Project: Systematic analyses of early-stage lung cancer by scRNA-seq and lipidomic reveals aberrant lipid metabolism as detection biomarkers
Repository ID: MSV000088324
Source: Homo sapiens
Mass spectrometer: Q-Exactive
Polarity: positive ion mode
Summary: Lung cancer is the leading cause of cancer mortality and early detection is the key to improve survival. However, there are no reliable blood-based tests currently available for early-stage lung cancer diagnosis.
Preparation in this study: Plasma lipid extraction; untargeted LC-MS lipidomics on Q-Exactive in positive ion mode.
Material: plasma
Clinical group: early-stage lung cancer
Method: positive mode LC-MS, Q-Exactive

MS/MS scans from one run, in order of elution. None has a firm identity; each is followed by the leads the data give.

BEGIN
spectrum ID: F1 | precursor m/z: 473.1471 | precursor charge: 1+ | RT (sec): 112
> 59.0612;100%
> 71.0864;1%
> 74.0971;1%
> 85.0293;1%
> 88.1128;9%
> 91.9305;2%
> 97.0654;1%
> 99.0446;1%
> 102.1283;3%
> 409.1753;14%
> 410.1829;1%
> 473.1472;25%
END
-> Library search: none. No formula scored well. Fragments with one fitting formula: 88.1128 C5H14N+, 59.0612 C2H7N2+.

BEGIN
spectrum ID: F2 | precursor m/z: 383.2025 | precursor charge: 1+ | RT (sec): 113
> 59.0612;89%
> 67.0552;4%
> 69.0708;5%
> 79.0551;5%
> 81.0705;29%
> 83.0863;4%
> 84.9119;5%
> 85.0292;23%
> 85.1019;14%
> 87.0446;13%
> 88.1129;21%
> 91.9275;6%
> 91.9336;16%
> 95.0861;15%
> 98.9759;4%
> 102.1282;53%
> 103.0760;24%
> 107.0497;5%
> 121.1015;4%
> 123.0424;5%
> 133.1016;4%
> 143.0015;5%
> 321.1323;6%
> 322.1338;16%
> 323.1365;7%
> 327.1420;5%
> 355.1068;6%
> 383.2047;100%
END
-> Ion formula probably C18H32NaO7+. A better scan would help confirm this.

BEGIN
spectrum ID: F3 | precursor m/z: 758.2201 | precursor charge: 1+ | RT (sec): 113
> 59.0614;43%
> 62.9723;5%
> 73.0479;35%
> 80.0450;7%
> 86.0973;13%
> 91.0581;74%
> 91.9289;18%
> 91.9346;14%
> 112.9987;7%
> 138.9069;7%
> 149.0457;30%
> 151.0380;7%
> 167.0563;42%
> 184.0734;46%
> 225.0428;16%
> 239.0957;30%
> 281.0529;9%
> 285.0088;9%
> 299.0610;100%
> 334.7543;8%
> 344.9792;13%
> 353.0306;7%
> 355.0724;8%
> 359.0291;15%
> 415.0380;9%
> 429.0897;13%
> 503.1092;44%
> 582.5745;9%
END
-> Reads as siloxane background ion. Confidence 0.95.

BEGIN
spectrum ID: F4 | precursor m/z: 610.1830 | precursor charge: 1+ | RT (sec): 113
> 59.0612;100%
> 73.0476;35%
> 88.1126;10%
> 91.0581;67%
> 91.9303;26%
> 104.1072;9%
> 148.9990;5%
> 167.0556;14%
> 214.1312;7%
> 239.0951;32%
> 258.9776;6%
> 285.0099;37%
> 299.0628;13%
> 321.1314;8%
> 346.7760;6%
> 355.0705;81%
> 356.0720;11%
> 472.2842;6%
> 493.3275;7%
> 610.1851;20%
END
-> Reads as siloxane background ion. Confidence 0.95.

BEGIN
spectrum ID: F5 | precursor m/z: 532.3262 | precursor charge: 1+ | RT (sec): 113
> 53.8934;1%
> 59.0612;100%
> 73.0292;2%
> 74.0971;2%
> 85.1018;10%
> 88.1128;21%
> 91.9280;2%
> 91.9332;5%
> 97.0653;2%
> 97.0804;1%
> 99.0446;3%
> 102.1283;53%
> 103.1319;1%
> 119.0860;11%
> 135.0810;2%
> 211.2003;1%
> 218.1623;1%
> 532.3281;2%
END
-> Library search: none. No formula scored well. Fragments with one fitting formula: 119.0860 C9H11+, 102.1283 C6H16N+, 88.1128 C5H14N+, 85.1018 C6H13+, 59.0612 C2H7N2+.

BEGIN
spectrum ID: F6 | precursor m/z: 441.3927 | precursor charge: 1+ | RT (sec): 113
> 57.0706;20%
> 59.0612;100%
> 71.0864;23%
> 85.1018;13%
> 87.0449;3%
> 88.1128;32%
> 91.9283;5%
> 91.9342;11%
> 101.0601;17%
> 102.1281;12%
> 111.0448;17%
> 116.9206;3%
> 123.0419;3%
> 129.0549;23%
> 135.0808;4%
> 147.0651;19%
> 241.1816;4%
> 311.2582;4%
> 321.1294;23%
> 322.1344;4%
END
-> C27H53O4+; most likely C27H52O4 as [M+H]+. No structure assigned. Some main peaks are unassigned, so the spectrum may be mixed.

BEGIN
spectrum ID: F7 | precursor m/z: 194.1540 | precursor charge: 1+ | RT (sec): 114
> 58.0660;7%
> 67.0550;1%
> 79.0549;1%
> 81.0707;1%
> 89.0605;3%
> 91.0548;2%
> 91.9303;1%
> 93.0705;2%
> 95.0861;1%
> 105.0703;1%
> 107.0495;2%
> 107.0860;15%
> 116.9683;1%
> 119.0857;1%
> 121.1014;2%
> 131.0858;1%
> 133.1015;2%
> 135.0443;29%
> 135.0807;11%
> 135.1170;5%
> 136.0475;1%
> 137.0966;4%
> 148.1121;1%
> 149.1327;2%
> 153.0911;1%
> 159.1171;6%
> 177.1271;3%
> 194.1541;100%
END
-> C12H20NO+; most likely C12H19NO as [M+H]+. No structure assigned. Confidence 0.70.
Peak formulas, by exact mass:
  m/z 58.0660 C3H8N+ (loss of C9H12O)
  m/z 67.0550 C5H7+ (loss of C7H13NO)
  m/z 79.0549 C6H7+ (loss of C6H13NO)
  m/z 91.0548 C7H7+ (loss of C5H13NO)
  m/z 93.0705 C7H9+ (loss of C5H11NO)
  m/z 107.0495 C7H7O+ (loss of C5H13N)
  m/z 107.0860 C8H11+ (loss of C4H9NO)
  m/z 121.1014 C9H13+ (loss of C3H7NO)
  m/z 133.1015 C10H13+ (loss of C2H7NO)
  m/z 135.0807 C9H11O+ (loss of C3H9N)
  m/z 135.1170 C10H15+ (loss of C2H5NO)
  m/z 137.0966 C9H13O+ (loss of C3H7N)
  m/z 149.1327 C11H17+ (loss of CH3NO)
  m/z 159.1171 C12H15+ (loss of H2O + NH3)
  m/z 177.1271 C12H17O+ (loss of NH3)
  m/z 194.1541 C12H20NO+ precursor

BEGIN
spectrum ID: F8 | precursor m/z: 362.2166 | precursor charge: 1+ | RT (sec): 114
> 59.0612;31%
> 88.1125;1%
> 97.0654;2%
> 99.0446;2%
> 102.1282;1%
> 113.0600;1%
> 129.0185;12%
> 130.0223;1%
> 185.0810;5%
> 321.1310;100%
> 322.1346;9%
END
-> Ion formula probably C17H32NO7+. A better scan would help confirm this. Some main peaks are unassigned, so the spectrum may be mixed.

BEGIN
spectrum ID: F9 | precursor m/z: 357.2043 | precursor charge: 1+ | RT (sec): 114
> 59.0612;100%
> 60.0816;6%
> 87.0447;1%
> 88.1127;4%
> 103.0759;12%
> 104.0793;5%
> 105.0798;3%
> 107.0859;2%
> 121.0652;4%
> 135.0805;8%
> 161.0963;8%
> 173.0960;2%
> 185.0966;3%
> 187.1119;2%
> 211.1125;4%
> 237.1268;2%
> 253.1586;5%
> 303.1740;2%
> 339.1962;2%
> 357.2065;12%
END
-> Ion formula probably C22H29O4+. A better scan would help confirm this. Some main peaks are unassigned, so the spectrum may be mixed.

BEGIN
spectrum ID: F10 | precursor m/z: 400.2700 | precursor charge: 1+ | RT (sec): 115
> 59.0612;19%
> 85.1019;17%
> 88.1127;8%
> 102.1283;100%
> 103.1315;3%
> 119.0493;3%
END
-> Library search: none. Candidate ion formulas, none certain: C22H34N5O2+ 0.09. Fragments with one fitting formula: 102.1283 C6H16N+, 88.1127 C5H14N+, 85.1019 C6H13+, 59.0612 C2H7N2+.

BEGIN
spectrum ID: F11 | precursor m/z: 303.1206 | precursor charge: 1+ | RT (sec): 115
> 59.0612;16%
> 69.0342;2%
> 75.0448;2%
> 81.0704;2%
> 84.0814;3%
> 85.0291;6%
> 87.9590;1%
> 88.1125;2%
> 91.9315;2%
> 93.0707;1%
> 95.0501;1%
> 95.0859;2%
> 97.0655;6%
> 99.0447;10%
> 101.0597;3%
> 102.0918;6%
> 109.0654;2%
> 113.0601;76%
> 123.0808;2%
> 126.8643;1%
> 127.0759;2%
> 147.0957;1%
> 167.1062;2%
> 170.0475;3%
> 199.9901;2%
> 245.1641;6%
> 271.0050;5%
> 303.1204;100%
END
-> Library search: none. No formula scored well. Fragments with one fitting formula: 85.0291 C4H5O2+, 59.0612 C2H7N2+.

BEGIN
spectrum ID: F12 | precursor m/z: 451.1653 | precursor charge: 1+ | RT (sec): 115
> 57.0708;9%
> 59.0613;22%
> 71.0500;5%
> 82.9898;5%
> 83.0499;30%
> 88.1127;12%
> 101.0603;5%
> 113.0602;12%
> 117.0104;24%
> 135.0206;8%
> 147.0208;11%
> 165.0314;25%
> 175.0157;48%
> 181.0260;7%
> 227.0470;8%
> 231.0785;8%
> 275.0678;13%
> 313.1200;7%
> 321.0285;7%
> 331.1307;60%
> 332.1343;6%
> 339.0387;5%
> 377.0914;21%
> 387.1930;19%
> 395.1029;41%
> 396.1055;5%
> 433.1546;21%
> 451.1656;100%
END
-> Ion formula probably C19H33O8P2+. Confidence 0.61.
Peak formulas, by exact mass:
  m/z 57.0708 C4H9+
  m/z 71.0500 C4H7O+
  m/z 82.9898 H4O3P+
  m/z 83.0499 C5H7O+
  m/z 101.0603 C5H9O2+
  m/z 113.0602 C6H9O2+
  m/z 135.0206 C4H8O3P+
  m/z 147.0208 C5H8O3P+
  m/z 165.0314 C5H10O4P+
  m/z 175.0157 C6H8O4P+
  m/z 181.0260 C5H10O5P+
  m/z 227.0470 C10H12O4P+
  m/z 231.0785 C10H16O4P+
  m/z 313.1200 C15H22O5P+ (loss of C4H11O3P)
  m/z 321.0285 C11H15O7P2+ (loss of C8H18O)
  m/z 339.0387 C11H17O8P2+ (loss of C8H16)
  m/z 377.0914 C15H23O7P2+ (loss of C4H10O)
  m/z 395.1029 C15H25O8P2+ (loss of C4H8)
  m/z 433.1546 C19H31O7P2+ (loss of H2O)
  m/z 451.1656 C19H33O8P2+ precursor

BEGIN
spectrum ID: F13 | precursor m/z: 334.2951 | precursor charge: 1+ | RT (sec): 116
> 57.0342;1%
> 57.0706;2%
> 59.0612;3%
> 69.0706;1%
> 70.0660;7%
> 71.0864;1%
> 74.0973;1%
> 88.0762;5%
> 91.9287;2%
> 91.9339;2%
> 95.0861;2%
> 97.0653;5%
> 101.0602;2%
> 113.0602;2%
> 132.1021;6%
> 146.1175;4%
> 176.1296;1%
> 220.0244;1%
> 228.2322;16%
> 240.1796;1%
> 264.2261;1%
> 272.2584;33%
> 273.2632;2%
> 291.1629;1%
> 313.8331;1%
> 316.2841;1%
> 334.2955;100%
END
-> Tentatively 2-[2-[decyl-[2-(2-hydroxyethoxy)ethyl]amino]ethoxy]ethanol, CCCCCCCCCCN(CCOCCO)CCOCCO or a related isomer (C18H39NO4, [M+H]+). Confidence 0.57.
Peak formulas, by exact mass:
  m/z 57.0706 C4H9+
  m/z 70.0660 C4H8N+
  m/z 71.0864 C5H11+
  m/z 88.0762 C4H10NO+
  m/z 95.0861 C7H11+
  m/z 97.0653 C6H9O+
  m/z 101.0602 C5H9O2+
  m/z 113.0602 C6H9O2+
  m/z 132.1021 C6H14NO2+
  m/z 146.1175 C7H16NO2+ (loss of C11H24O2)
  m/z 228.2322 C14H30NO+ (loss of C4H10O3)
  m/z 272.2584 C16H34NO2+ (loss of C2H6O2)
  m/z 334.2955 C18H40NO4+ precursor
Possible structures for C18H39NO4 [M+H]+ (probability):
  0.57 2-[2-[decyl-[2-(2-hydroxyethoxy)ethyl]amino]ethoxy]ethanol, CCCCCCCCCCN(CCOCCO)CCOCCO
  0.43 not listed

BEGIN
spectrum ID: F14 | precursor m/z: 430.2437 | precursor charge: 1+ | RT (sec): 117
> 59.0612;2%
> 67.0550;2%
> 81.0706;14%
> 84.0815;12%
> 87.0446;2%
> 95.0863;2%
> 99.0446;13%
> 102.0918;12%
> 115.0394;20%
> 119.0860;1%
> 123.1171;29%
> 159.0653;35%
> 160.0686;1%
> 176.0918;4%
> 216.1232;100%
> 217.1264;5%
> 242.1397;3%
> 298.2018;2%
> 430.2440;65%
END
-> [M+H]+ of C21H35NO8, probably COC(=O)CCC(=O)OCCN1C(C)(C)CC(OC(=O)CCC(=O)OC)CC1(C)C. Class: Carboxylic acids and derivatives. Confidence 0.78.
Peak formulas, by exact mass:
  m/z 81.0706 C6H9+
  m/z 84.0815 C5H10N+ tetrahydropyridinium (piperidine type)
  m/z 99.0446 C5H7O2+
  m/z 102.0918 C5H12NO+
  m/z 115.0394 C5H7O3+ from *C(=O)CCC(=O)OC
  m/z 123.1171 C9H15+
  m/z 159.0653 C7H11O4+ from *CCOC(=O)CCC(=O)OC
  m/z 176.0918 C7H14NO4+
  m/z 216.1232 C10H18NO4+
  m/z 430.2440 C21H36NO8+ precursor
Possible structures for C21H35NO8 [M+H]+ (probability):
  0.78 COC(=O)CCC(=O)OCCN1C(C)(C)CC(OC(=O)CCC(=O)OC)CC1(C)C
  0.22 not listed

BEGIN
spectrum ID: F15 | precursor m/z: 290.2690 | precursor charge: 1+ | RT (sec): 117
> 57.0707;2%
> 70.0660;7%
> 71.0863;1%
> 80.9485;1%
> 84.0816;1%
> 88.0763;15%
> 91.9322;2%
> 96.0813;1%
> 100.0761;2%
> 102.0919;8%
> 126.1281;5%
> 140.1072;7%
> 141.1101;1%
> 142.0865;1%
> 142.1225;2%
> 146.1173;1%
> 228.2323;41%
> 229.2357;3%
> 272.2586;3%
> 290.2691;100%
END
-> Tentatively 2-[decyl-[2-(2-hydroxyethoxy)ethyl]amino]ethanol, CCCCCCCCCCN(CCO)CCOCCO or a related isomer (C16H35NO3, [M+H]+). Class: Organonitrogen compounds. Confidence 0.67.
Peak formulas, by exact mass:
  m/z 57.0707 C4H9+
  m/z 70.0660 C4H8N+
  m/z 88.0763 C4H10NO+
  m/z 102.0919 C5H12NO+ (loss of C11H24O2)
  m/z 126.1281 C8H16N+ (loss of C8H20O3)
  m/z 140.1072 C8H14NO+ (loss of C8H22O2)
  m/z 142.1225 C8H16NO+ (loss of C8H20O2)
  m/z 228.2323 C14H30NO+ (loss of C2H6O2)
  m/z 272.2586 C16H34NO2+ (loss of H2O)
  m/z 290.2691 C16H36NO3+ precursor
Possible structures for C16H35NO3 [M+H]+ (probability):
  0.67 2-[decyl-[2-(2-hydroxyethoxy)ethyl]amino]ethanol, CCCCCCCCCCN(CCO)CCOCCO
  0.33 not listed
